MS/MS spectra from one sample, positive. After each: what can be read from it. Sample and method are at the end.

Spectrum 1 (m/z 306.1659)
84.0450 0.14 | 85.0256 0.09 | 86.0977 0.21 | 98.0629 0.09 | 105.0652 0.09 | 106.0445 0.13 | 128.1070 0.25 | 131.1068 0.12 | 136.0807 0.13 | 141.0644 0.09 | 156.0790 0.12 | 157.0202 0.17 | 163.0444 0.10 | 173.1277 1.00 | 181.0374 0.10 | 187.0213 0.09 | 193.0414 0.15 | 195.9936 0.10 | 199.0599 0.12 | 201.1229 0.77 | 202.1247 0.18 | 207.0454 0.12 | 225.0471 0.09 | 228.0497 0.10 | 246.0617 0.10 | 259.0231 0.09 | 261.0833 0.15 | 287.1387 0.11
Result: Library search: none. Candidate ion formulas, none certain: C12H24N3O6+, score 0.56. If right, neutral C12H23N3O6, [M+H]+. If C12H24N3O6+: assigned ions: 201.1229 C9H17N2O3+, 199.0599 C9H11O5+, 173.1277 C8H17N2O2+, 131.1068 C7H15O2+, 128.1070 C7H14NO+, 105.0652 C3H9N2O2+, 84.0450 C4H6NO+. RT = 31 s

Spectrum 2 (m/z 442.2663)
122.0585 0.08 | 129.1035 0.15 <C6H13N2O+> | 147.0918 0.08 <C9H11N2+> | 186.0258 0.11 | 202.9757 0.09 | 213.0922 0.08 <C14H13O2+> | 217.0405 0.08 | 230.1131 1.00 <C9H16N3O4+> | 231.1228 0.18 <C11H19O5+> | 232.7931 0.05 | 241.8991 0.06 | 246.9940 0.11 | 270.1456 0.07 <C12H20N3O4+> | 283.1250 0.06 | 299.9724 0.07 | 310.2150 0.08 | 314.1100 0.06 <C11H16N5O6+> | 331.9977 0.09 | 333.1810 0.10 <C18H25N2O4+> | 350.1891 0.08 | 354.8834 0.09 | 356.0636 0.07 | 418.9117 0.10 | 423.0992 0.10 | 429.8190 0.06 | 430.7018 0.14 | 439.7125 0.08 | 440.2536 0.08
Result: Tentative composition C20H36N5O6+. This spectrum alone may not be enough to confirm it. RT = 108 s

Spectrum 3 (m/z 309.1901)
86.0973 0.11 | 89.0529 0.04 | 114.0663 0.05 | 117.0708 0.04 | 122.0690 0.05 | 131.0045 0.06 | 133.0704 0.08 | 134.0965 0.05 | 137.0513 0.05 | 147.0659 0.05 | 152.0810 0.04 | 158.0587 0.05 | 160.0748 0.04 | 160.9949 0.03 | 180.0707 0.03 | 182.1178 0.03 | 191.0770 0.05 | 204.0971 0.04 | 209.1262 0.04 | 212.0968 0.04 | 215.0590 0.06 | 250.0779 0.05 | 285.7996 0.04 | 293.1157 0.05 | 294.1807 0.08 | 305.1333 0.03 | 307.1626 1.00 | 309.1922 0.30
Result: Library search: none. Formula: undetermined. Small ions: 86.0973 C5H12N+. RT = 129 s

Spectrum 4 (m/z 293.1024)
110.0685 0.04 | 123.0428 0.31 | 124.0475 0.10 | 129.1026 0.05 | 131.0476 0.11 | 133.0777 0.04 | 138.0626 0.04 | 139.0391 1.00 <C7H7O3+> | 140.0445 0.07 | 149.0601 0.10 <C9H9O2+> | 150.0650 0.07 | 151.0624 0.05 | 151.1110 0.04 | 153.0486 0.06 | 165.0537 0.07 | 167.0807 0.04 | 172.1491 0.05 | 192.0732 0.04 | 193.1611 0.09 | 193.9866 0.06 | 195.0612 0.05 | 223.0307 0.06 | 223.1115 0.04 | 227.0736 0.06 | 267.1089 0.04 | 275.0897 0.47 | 276.0986 0.05 | 283.0266 0.05
Result: Likely formula C15H16O6 ([M+H]+, ion C15H17O6+). RT = 147 s.
Structure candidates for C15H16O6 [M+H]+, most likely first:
  Oc1cc(O)c(CC(O)Cc2ccc(O)c(O)c2)c(O)c1 31%
  Oc1cc(O)cc(CC(O)Cc2c(O)cc(O)cc2O)c1 13%
  OC1=CCC(C2Oc3cc(O)cc(O)c3CC2O)C=C1O 5%
  not listed 51%

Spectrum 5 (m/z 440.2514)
107.0501 0.10 <C7H7O+> | 127.0866 0.08 <C6H11N2O+> | 140.0366 0.08 | 147.0451 0.38 <C9H7O2+> | 169.1339 0.10 <C9H17N2O+> | 176.0702 0.09 <C10H10NO2+> | 177.0512 0.08 | 200.1404 0.08 <C9H18N3O2+> | 205.1398 0.08 | 206.1172 0.88 <C12H16NO2+> | 207.0523 0.08 | 207.1227 0.18 | 210.0868 0.08 <C9H12N3O3+> | 213.1255 0.08 | 223.1418 0.08 | 233.0866 0.08 | 280.1496 0.09 | 286.1527 0.09 | 294.1706 0.08 <C16H24NO4+> | 294.2224 0.35 <C21H28N+> | 295.2263 0.26 | 303.0939 0.08 | 321.1440 0.08 | 337.0722 0.09 | 403.1932 0.09 | 418.1066 0.09 | 438.2415 0.19 | 440.2535 1.00 <C25H34N3O4+ (precursor)>
Result: Likely formula C25H33N3O4 ([M+H]+, ion C25H34N3O4+). This scan alone may not settle the call. RT = 163 s.
Structure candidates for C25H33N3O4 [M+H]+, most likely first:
  O=C(C=Cc1ccc(O)cc1)NCCCCNCCCNC(=O)CCc1ccc(O)cc1 (in silico) 17%
  not listed 83%

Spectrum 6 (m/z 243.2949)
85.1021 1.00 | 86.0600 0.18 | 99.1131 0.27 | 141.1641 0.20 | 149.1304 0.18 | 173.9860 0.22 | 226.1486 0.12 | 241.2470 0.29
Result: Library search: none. Formula: undetermined. RT = 542 s

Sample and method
Source: Homo sapiens
Instrument: maXis impact HD
Study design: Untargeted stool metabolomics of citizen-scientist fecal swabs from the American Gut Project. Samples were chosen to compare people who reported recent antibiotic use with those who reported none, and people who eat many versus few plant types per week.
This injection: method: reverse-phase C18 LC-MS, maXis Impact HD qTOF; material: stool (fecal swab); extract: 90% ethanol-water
Title: American Gut Phase 1 - Metabolomics
Keywords: human, stool, fecal, metabolome
